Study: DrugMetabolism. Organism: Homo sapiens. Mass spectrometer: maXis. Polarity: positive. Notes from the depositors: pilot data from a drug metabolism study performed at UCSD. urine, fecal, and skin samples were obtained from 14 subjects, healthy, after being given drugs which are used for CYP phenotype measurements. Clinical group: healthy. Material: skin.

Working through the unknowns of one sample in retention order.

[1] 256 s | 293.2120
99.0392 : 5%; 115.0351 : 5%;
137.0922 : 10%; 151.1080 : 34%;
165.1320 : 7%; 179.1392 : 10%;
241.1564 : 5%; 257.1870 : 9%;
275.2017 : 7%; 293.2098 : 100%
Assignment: Best ion formula, uncertain: C18H29O3+.

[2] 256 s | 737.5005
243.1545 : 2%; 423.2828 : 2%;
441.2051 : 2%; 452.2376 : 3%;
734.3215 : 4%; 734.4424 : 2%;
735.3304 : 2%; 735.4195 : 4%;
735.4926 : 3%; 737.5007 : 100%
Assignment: Best ion formula, uncertain: C36H74NaO13+. Another ion of the same compound would help confirm this.

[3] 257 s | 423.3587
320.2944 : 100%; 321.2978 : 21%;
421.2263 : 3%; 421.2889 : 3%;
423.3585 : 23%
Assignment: C25H47N2O3+; most likely C25H46N2O3 as [M+H]+. No structure assigned. Confidence 0.80.
Peak formulas, by exact mass: 423.3585: C25H47N2O3+ precursor | 320.2944: C21H38NO+ loss of C4H9NO2
Ranked candidates for C25H46N2O3 [M+H]+: CCCCCC=CCC=CCCCCCCCC(=O)NCCC[N+](C)(C)CC(=O)[O-] 0.46 | not listed 0.54

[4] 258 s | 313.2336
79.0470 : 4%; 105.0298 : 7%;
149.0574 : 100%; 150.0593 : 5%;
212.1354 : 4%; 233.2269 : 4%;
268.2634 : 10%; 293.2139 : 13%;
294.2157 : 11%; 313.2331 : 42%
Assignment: C18H33O4+; most likely C18H32O4 as [M+H]+. No structure assigned. This scan alone may not settle the call. Confidence 0.76.
Peak formulas, by exact mass: 313.2331: C18H33O4+ precursor | 149.0574: C9H9O2+ loss of C9H24O2

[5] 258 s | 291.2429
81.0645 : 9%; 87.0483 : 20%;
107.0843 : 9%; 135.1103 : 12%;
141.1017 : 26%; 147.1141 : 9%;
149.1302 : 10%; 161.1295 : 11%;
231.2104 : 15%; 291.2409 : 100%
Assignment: Composition C18H31N2O+; not identified further. This scan alone may not settle the call.

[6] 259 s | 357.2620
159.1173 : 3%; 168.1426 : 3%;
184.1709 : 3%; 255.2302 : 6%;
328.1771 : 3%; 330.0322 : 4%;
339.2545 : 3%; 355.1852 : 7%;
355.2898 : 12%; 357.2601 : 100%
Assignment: No confident formula. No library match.

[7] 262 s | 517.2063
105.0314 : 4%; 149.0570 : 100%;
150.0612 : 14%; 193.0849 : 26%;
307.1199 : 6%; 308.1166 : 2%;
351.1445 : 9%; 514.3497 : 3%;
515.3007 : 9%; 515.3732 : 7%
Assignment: Best ion formula, uncertain: C27H33O10+. Another ion of the same compound would help confirm this. Some main peaks are unassigned, so the spectrum may be mixed.

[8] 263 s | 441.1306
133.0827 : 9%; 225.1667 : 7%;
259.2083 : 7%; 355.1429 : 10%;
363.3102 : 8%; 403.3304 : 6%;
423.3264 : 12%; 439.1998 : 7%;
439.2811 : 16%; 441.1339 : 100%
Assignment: No confident formula. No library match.

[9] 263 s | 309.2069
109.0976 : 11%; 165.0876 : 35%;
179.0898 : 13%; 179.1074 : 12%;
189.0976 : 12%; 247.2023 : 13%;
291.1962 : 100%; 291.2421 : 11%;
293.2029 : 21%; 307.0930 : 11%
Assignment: Best ion formula, uncertain: C18H29O4+. This scan alone may not settle the call.

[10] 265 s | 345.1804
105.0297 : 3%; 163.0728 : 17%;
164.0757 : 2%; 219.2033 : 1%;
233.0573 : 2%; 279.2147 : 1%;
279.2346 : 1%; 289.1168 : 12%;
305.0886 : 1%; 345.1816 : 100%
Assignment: Best ion formula, uncertain: C19H25N2O4+. This scan alone may not settle the call.

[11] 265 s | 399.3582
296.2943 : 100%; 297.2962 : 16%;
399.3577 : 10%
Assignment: Likely pendecamaine, CCCCCCCCCCCCCCCC(=O)NCCC[N+](C)(C)CC(=O)[O-] or a close isomer (C23H46N2O3, [M+H]+). Confidence 0.80.
Peak formulas, by exact mass: 399.3577: C23H47N2O3+ precursor | 296.2943: C19H38NO+ loss of C4H9NO2
Ranked candidates for C23H46N2O3 [M+H]+: pendecamaine, CCCCCCCCCCCCCCCC(=O)NCCC[N+](C)(C)CC(=O)[O-] 0.80 | not listed 0.20

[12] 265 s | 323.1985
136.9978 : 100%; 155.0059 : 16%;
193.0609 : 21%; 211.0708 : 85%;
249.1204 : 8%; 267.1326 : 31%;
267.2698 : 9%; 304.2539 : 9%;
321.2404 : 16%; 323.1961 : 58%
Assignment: C15H32O5P+; most likely C15H31O5P as [M+H]+. No structure assigned. This scan alone may not settle the call. Confidence 0.75.
Peak formulas, by exact mass: 323.1961: C15H32O5P+ precursor | 267.1326: C11H24O5P+ loss of C4H8 | 211.0708: C7H16O5P+ loss of C8H16 | 193.0609: C7H14O4P+ loss of C8H18O | 136.9978: C3H6O4P+ loss of C12H26O

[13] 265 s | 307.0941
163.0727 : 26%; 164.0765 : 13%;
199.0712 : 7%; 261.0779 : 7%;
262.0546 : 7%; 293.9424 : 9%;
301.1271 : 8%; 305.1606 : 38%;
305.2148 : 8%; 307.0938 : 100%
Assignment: Best ion formula, uncertain: C17H16NaO4+. This scan alone may not settle the call.

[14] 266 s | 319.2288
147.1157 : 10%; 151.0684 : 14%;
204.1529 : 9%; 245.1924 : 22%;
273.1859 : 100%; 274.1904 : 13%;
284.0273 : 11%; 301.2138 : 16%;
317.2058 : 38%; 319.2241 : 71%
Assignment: Best ion formula, uncertain: C20H31O3+. This scan alone may not settle the call. Confidence 0.89.
Peak formulas, by exact mass: 319.2241: C20H31O3+ precursor | 301.2138: C20H29O2+ loss of H2O | 273.1859: C18H25O2+ loss of C2H6O | 147.1157: C11H15+ loss of C9H16O3
Ranked candidates for C20H30O3 [M+H]+: 1-(4-hydroxy-3-methoxyphenyl)tridec-4-en-3-one, CCCCCCCCC=CC(=O)CCc1ccc(O)c(OC)c1 0.18 | 1-(4-hydroxy-3-methoxyphenyl)tridec-3-en-5-one, CCCCCCCCC(=O)C=CCCc1ccc(O)c(OC)c1 0.07 | 1-(4-hydroxy-3-methoxyphenyl)-11-methyldodec-9-en-3-one, COc1cc(CCC(=O)CCCCCC=CC(C)C)ccc1O 0.06 | 1-(4-hydroxy-3-methoxyphenyl)tridec-4-en-6-one, CCCCCCCC(=O)C=CCCCc1ccc(O)c(OC)c1 0.04 | not listed 0.65

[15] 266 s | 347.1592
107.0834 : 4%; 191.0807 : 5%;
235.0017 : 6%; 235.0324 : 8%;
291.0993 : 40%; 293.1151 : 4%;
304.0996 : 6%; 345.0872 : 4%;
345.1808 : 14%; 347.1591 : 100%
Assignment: Best ion formula, uncertain: C14H29NaO6P+. This scan alone may not settle the call.
